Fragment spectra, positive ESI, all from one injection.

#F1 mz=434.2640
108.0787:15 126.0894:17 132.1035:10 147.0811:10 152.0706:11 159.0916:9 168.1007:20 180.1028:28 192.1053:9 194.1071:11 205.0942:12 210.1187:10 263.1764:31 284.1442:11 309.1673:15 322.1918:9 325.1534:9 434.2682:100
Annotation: Low-mass fragments fit 159.0916 C10H11N2+, 152.0706 C8H10NO2+. No confident formula. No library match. Retention 2.8 min.

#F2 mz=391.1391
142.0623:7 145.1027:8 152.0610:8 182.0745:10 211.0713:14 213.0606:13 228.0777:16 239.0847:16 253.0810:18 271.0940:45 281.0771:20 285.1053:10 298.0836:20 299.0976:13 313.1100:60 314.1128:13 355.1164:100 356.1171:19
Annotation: Tentative composition C20H23O8+. This scan alone may not settle the call. Retention 2.8 min.

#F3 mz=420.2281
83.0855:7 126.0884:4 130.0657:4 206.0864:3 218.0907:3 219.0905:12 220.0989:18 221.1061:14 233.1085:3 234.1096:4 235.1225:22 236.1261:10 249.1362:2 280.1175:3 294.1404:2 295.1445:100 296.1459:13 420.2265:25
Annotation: Tentative composition C25H30N3O3+. (p = 0.66). Retention 2.8 min.
Assigned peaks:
  83.0855 C6H11+
  130.0657 C9H8N+
  219.0905 C15H11N2+
  220.0989 C15H12N2+•
  221.1061 C15H13N2+ (loss of C10H17NO3)
  235.1225 C16H15N2+ (loss of C9H15NO3)
  295.1445 C18H19N2O2+ (loss of C7H11NO)
  420.2265 C25H30N3O3+ precursor

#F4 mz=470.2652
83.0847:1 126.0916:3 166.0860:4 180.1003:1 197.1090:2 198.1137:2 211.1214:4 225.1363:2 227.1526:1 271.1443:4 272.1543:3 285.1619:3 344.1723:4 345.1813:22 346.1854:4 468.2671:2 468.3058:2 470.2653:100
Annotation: Tentative composition C26H36N3O5+. Possibly formed in the source. (p = 0.73). Retention 2.8 min.
Assigned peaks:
  83.0847 C6H11+
  126.0916 C7H12NO+
  166.0860 C9H12NO2+
  271.1443 C16H19N2O2+ (loss of C10H17NO3)
  344.1723 C19H24N2O4+•
  345.1813 C19H25N2O4+ (loss of C7H11NO)
  470.2653 C26H36N3O5+ precursor

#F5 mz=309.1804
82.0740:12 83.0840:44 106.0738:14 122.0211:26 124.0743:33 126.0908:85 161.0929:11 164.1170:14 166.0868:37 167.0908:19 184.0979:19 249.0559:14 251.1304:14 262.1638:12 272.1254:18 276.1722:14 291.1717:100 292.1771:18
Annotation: Tentative composition C16H25N2O4+. Retention 2.7 min.

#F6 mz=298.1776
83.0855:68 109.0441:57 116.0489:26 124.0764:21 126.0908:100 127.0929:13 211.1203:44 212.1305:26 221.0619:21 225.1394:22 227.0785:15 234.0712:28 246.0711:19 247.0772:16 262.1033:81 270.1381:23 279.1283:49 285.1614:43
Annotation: Low-mass fragments fit 116.0489 C8H6N+, 83.0855 C6H11+. No confident formula. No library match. Retention 2.8 min.

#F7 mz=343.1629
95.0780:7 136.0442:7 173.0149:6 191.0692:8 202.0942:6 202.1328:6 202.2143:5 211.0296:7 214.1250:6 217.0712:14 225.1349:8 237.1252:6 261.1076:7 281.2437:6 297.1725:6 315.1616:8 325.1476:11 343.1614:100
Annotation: Tentative composition C17H24N2NaO4+. Another ion of the same compound would help confirm this. Retention 2.8 min.

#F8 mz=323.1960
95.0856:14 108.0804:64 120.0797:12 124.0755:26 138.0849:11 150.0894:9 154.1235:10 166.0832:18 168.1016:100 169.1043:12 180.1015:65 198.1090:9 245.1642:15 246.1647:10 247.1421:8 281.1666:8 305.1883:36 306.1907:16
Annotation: Tentative composition C17H27N2O4+. Another ion of the same compound would help confirm this. (p = 0.77). Retention 2.8 min.
Assigned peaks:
  95.0856 C7H11+
  108.0804 C7H10N+
  120.0797 C8H10N+
  124.0755 C7H10NO+ (loss of C10H17NO3)
  168.1016 C9H14NO2+ (loss of C8H13NO2)
  180.1015 C10H14NO2+ (loss of C7H13NO2)
  245.1642 C15H21N2O+ (loss of C2H6O3)

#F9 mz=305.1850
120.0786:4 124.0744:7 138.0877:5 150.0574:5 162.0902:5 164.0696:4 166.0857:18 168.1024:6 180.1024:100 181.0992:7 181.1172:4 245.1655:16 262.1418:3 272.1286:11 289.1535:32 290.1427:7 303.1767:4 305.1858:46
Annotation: C17H25N2O3+; most likely C17H24N2O3 as [M+H]+. No structure assigned. (p = 0.75). Retention 2.8 min.
Assigned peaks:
  162.0902 C10H12NO+ (loss of C7H13NO2)
  164.0696 C9H10NO2+ (loss of C8H15NO)
  166.0857 C9H12NO2+ (loss of C8H13NO)
  168.1024 C9H14NO2+ (loss of C8H11NO)
  180.1024 C10H14NO2+ (loss of C7H11NO)
  245.1655 C15H21N2O+ (loss of C2H4O2)
  289.1535 C16H21N2O3+ (loss of CH4)
  305.1858 C17H25N2O3+ precursor

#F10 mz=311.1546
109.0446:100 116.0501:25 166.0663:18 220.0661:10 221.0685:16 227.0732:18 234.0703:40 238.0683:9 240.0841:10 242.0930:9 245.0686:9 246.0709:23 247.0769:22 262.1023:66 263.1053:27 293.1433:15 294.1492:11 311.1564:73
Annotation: [M+H]+ of C19H19FN2O; best candidate, uncertain: N-desmethyl-citalopram, CNCCCC1(c2ccc(F)cc2)OCc2cc(C#N)ccc21. Class: Benzene and substituted derivatives. (p = 0.54). Retention 2.9 min.
Ranked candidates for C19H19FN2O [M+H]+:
  N-desmethyl-citalopram, CNCCCC1(c2ccc(F)cc2)OCc2cc(C#N)ccc21, p=54%
  [C-]#[N+]c1ccc2c(c1)COC2(CCCNC)c1ccc(F)cc1, p=9%
  CNCCCC1OC(c2ccc(F)cc2)c2ccc(C#N)cc21, p=4%
  something else, p=33%
Assigned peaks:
  109.0446 C7H6F+
  166.0663 C9H9FNO+ (loss of C10H11N)
  227.0732 C14H10FNO+•
  234.0703 C16H9FN+ (loss of C3H11NO)
  262.1023 C18H13FN+ (loss of CH7NO)
  311.1564 C19H20FN2O+ precursor

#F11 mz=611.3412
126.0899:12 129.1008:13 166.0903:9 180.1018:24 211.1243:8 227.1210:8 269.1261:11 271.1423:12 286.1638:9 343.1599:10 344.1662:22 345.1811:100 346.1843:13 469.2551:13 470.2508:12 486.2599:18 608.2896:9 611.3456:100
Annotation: C33H47N4O7+; most likely C33H46N4O7 as [M+H]+. No structure assigned. Class: Tetrapyrroles and derivatives. This scan alone may not settle the call. (p = 0.82). Retention 2.7 min.
Assigned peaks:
  180.1018 C10H14NO2+
  269.1261 C13H19NO5+•
  271.1423 C13H21NO5+•
  286.1638 C14H24NO5+
  343.1599 C14H23N4O6+
  345.1811 C19H25N2O4+
  469.2551 C26H35N3O5+•
  470.2508 C25H34N4O5+•
  486.2599 C26H36N3O6+ (loss of C7H11NO)

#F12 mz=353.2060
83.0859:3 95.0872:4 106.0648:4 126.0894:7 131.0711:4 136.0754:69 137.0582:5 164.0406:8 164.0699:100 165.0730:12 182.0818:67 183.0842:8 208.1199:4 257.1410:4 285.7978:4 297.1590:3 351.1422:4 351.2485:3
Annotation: Tentative composition C18H29N2O5+. (p = 0.71). Retention 2.8 min.
Assigned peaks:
  136.0754 C8H10NO+
  164.0699 C9H10NO2+ (loss of C9H19NO3)
  182.0818 C9H12NO3+ (loss of C9H17NO2)

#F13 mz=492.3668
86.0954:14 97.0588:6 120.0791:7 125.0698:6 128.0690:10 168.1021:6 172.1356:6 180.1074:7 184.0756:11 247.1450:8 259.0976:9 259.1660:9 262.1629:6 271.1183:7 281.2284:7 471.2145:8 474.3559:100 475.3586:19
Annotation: Ion formula C29H50NO5+; adduct and structure open. This scan alone may not settle the call. (p = 0.94). Retention 2.8 min.
Assigned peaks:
  86.0954 C5H12N+
  168.1021 C9H14NO2+
  184.0756 C12H10NO+
  474.3559 C29H48NO4+ (loss of H2O)

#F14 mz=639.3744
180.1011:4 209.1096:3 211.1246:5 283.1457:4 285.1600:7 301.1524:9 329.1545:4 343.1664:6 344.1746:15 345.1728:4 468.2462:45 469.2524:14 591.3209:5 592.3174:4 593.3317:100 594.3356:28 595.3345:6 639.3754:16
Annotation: C35H51N4O7+; most likely C35H50N4O7 as [M+H]+. No structure assigned. Class: Tetrapyrroles and derivatives. This scan alone may not settle the call. (p = 0.87). Retention 2.9 min.
Assigned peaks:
  180.1011 C10H14NO2+
  285.1600 C17H21N2O2+
  329.1545 C23H21O2+
  344.1746 C22H22N3O+
  593.3317 C33H45N4O6+ (loss of C2H6O)
  639.3754 C35H51N4O7+ precursor

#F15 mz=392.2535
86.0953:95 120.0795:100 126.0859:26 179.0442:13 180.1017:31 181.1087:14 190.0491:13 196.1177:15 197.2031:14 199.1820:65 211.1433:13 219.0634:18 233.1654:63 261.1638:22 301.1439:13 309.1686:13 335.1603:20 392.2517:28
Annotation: Tentative composition C21H34N3O4+. Retention 2.7 min.

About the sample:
Organism: Homo sapiens
Instrument: maXis
Material: feces
Clinical group: healthy
Method: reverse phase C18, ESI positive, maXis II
Extract: methanol-water (1:1)
Dataset: twin study
